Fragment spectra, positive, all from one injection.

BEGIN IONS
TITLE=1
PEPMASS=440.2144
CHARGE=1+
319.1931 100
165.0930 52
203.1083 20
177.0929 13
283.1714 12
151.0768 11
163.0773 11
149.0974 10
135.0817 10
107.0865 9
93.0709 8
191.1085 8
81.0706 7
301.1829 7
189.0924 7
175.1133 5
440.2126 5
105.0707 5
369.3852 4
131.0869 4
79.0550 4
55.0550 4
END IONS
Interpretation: By mass alone: 107.0865 C8H11+, 93.0709 C7H9+, 81.0706 C6H9+. Observed at 5.3 min.

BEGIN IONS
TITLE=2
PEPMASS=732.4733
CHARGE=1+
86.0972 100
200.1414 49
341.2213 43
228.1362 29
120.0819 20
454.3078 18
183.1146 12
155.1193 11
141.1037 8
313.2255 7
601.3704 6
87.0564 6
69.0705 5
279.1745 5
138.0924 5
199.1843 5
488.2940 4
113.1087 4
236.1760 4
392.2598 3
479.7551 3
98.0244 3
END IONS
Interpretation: Ion C37H62N7O8+, likely [M+H]+ of C37H61N7O8; structure open. This scan alone may not settle the call. (p = 0.77). Observed at 5.4 min.
Peaks: 69.0705 = C5H9+; 86.0972 = C5H12N+; 87.0564 = C3H7N2O+; 120.0819 = C8H10N+; 138.0924 = C8H12NO+; 141.1037 = C7H13N2O+; 155.1193 = C8H15N2O+; 183.1146 = C9H15N2O2+; 228.1362 = C10H18N3O3+; 279.1745 = C20H23O+

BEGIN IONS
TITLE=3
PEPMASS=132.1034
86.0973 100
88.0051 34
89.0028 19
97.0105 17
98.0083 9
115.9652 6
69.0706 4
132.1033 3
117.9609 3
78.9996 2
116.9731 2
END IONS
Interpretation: Ion C6H14NO2+, likely [M+H]+ of C6H13NO2; structure open. Likely class: Carboxylic acids and derivatives. This scan alone may not settle the call. (p = 0.85). Observed at 5.4 min.
Peaks: 69.0706 = C5H9+ loss of CH5NO2; 86.0973 = C5H12N+ loss of CH2O2; 132.1033 = C6H14NO2+ (precursor)
Chance of each structure for C6H13NO2 [M+H]+: Leucine, CC(C)CC(N)C(=O)O, p=11%; Isoleucine, CCC(C)C(N)C(=O)O, p=5%; Norleucine, CCCCC(N)C(=O)O, p=3%; not listed, p=81%

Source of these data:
Sample origin: Mus musculus
Acquired on: Q Exactive
Data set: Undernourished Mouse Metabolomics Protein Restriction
